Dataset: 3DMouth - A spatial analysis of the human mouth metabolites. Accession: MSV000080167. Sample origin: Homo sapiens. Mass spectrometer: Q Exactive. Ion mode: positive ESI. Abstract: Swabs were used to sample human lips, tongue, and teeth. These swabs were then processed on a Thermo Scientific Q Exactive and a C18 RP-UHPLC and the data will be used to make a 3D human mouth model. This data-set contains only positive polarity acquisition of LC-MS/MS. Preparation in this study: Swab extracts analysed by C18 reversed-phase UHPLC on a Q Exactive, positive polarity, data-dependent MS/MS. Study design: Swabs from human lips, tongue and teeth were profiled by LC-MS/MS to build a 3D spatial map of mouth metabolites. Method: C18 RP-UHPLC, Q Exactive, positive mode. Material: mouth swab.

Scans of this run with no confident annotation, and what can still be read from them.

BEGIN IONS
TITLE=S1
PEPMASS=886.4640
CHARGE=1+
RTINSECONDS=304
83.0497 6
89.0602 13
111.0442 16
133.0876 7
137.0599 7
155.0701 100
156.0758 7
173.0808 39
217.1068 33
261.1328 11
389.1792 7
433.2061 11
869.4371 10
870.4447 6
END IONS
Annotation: Ion formula probably C40H72NO20+.
Peak formulas, by exact mass: 869.4371: C40H69O20+ | 261.1328: C12H21O6+ | 217.1068: C10H17O5+ | 173.0808: C8H13O4+ | 137.0599: C8H9O2+ | 111.0442: C6H7O2+ | 89.0602: C4H9O2+ | 83.0497: C5H7O+

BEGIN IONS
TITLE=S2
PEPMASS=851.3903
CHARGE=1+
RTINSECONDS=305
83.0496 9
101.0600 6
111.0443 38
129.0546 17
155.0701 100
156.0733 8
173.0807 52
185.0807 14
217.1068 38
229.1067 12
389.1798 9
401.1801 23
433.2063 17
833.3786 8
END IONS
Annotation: Ion formula probably C39H63O20+.
Peak formulas, by exact mass: 833.3786: C39H61O19+ | 401.1801: C19H29O9+ | 389.1798: C18H29O9+ | 229.1067: C11H17O5+ | 217.1068: C10H17O5+ | 185.0807: C9H13O4+ | 173.0807: C8H13O4+ | 129.0546: C6H9O3+ | 111.0443: C6H7O2+ | 101.0600: C5H9O2+ | 83.0496: C5H7O+

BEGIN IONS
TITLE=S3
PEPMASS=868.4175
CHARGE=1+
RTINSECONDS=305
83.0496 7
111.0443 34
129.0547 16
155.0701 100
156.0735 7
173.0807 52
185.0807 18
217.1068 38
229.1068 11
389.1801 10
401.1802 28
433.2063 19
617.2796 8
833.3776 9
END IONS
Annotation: Ion formula probably C39H66NO20+.
Peak formulas, by exact mass: 833.3776: C39H61O19+ | 617.2796: C29H45O14+ | 401.1802: C19H29O9+ | 389.1801: C18H29O9+ | 229.1068: C11H17O5+ | 217.1068: C10H17O5+ | 185.0807: C9H13O4+ | 173.0807: C8H13O4+ | 129.0547: C6H9O3+ | 111.0443: C6H7O2+ | 83.0496: C5H7O+

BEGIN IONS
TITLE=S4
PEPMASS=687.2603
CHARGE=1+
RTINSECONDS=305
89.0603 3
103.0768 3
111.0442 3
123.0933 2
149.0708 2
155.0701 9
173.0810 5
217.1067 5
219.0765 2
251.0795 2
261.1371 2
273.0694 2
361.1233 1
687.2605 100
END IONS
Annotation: Ion C30H48KO15+, likely [M+K]+ of C30H48O15; structure open. Another ion of the same compound would help confirm this.
Peak formulas, by exact mass: 687.2605: C30H48KO15+ precursor | 219.0765: C11H16KO2+ | 217.1067: C10H17O5+ | 173.0810: C8H13O4+ | 111.0442: C6H7O2+ | 103.0768: C5H11O2+ | 89.0603: C4H9O2+

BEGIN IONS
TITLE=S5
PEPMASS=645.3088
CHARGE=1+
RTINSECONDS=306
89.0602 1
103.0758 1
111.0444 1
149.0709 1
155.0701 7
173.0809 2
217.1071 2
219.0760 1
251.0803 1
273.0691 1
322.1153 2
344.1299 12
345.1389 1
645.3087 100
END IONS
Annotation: Ion C29H50NaO14+, likely [M+Na]+ of C29H50O14; structure open. Another ion of the same compound would help confirm this.
Peak formulas, by exact mass: 645.3087: C29H50NaO14+ precursor | 345.1389: C12H25O11+ | 173.0809: C8H13O4+ | 111.0444: C6H7O2+ | 103.0758: C5H11O2+ | 89.0602: C4H9O2+

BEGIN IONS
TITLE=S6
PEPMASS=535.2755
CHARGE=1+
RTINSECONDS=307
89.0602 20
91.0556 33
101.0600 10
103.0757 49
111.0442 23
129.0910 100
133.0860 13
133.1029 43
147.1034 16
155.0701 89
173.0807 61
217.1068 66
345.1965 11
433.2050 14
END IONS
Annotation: By mass alone: 89.0602 C4H9O2+. Often a marker: 89.0602 (polyethylene glycol unit); isomers are possible.

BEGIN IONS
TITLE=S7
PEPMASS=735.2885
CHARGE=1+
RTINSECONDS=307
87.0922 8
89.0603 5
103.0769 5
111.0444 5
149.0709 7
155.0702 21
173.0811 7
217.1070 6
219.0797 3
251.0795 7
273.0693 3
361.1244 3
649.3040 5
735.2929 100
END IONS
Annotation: By mass alone: 103.0769 C5H11O2+, 89.0603 C4H9O2+, 87.0922 C4H11N2+. Often a marker: 89.0603 (polyethylene glycol unit); isomers are possible.

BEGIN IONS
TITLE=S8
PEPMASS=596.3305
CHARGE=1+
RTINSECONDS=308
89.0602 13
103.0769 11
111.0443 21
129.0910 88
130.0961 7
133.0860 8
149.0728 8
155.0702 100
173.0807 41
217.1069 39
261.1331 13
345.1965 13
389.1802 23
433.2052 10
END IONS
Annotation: By mass alone: 103.0769 C5H11O2+, 89.0602 C4H9O2+.

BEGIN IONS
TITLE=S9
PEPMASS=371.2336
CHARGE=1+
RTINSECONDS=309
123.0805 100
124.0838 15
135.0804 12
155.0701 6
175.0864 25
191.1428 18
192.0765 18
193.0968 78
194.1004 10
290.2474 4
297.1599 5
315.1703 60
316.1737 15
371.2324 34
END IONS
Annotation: Ion C22H31N2O3+, likely [M+H]+ of C22H30N2O3; structure open.
Peak formulas, by exact mass: 371.2324: C22H31N2O3+ precursor | 315.1703: C18H23N2O3+ | 297.1599: C18H21N2O2+ | 193.0968: C10H13N2O2+ | 191.1428: C13H19O+ | 175.0864: C10H11N2O+ | 135.0804: C9H11O+ | 123.0805: C8H11O+

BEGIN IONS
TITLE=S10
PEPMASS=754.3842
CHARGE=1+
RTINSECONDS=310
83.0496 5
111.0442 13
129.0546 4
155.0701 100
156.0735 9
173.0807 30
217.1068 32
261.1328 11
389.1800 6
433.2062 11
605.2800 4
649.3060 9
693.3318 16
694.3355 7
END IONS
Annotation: Ion C34H60NO17+, likely [M+NH4]+ of C34H56O17; structure open.
Peak formulas, by exact mass: 693.3318: C32H53O16+ | 649.3060: C30H49O15+ | 605.2800: C28H45O14+ | 433.2062: C20H33O10+ | 389.1800: C18H29O9+ | 261.1328: C12H21O6+ | 217.1068: C10H17O5+ | 173.0807: C8H13O4+ | 129.0546: C6H9O3+ | 111.0442: C6H7O2+ | 83.0496: C5H7O+

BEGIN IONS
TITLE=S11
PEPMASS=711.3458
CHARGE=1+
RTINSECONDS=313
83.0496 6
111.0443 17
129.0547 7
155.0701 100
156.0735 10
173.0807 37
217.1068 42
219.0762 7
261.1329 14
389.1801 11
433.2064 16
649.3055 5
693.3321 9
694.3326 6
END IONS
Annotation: Ion formula probably C32H55O17+.
Peak formulas, by exact mass: 693.3321: C32H53O16+ | 649.3055: C30H49O15+ | 433.2064: C20H33O10+ | 389.1801: C18H29O9+ | 261.1329: C12H21O6+ | 217.1068: C10H17O5+ | 173.0807: C8H13O4+ | 129.0547: C6H9O3+ | 111.0443: C6H7O2+ | 83.0496: C5H7O+

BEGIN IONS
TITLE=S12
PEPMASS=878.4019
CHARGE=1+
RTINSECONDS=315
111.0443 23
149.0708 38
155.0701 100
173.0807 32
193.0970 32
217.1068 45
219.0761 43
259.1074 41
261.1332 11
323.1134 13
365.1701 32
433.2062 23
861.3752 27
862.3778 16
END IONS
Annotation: Ion formula probably C41H60N5O16+.
Peak formulas, by exact mass: 862.3778: C40H56N5O16+ | 861.3752: C41H57N4O16+ | 259.1074: C14H15N2O3+ | 219.0761: C11H11N2O3+ | 193.0970: C10H13N2O2+ | 173.0807: C8H13O4+ | 149.0708: C8H9N2O+ | 111.0443: C6H7O2+

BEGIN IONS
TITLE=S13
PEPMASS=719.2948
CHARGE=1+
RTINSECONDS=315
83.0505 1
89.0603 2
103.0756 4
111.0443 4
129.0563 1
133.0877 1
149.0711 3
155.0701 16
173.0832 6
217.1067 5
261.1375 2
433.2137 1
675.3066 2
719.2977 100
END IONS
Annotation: Losses from the precursor: CO2 to 675.3066. By mass alone: 89.0603 C4H9O2+.

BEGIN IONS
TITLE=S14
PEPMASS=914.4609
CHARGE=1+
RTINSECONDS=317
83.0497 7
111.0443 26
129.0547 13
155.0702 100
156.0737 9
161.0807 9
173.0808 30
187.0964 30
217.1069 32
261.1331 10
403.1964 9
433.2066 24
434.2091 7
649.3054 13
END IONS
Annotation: Ion C41H72NO21+, likely [M+NH4]+ of C41H68O21; structure open.
Peak formulas, by exact mass: 649.3054: C30H49O15+ | 433.2066: C20H33O10+ | 403.1964: C19H31O9+ | 261.1331: C12H21O6+ | 217.1069: C10H17O5+ | 187.0964: C9H15O4+ | 173.0808: C8H13O4+ | 161.0807: C7H13O4+ | 129.0547: C6H9O3+ | 111.0443: C6H7O2+ | 83.0497: C5H7O+

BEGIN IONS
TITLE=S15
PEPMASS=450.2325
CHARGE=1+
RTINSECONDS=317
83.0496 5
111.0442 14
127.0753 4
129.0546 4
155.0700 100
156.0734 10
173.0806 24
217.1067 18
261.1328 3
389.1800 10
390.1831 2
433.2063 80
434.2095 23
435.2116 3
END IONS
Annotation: Likely 1,4,7,14,17,20-hexaoxacyclohexacosane-8,13,21,26-tetrone, O=C1CCCCC(=O)OCCOCCOC(=O)CCCCC(=O)OCCOCCO1 (C20H32O10, [M+NH4]+). Class: Carboxylic acids and derivatives.
Candidates for C20H32O10 [M+NH4]+, with the chance of each: 0.74 1,4,7,14,17,20-hexaoxacyclohexacosane-8,13,21,26-tetrone, O=C1CCCCC(=O)OCCOCCOC(=O)CCCCC(=O)OCCOCCO1 | 0.26 other
Peak formulas, by exact mass: 433.2063: C20H33O10+ | 389.1800: C18H29O9+ | 217.1067: C10H17O5+ | 173.0806: C8H13O4+ | 129.0546: C6H9O3+ | 111.0442: C6H7O2+ | 83.0496: C5H7O+
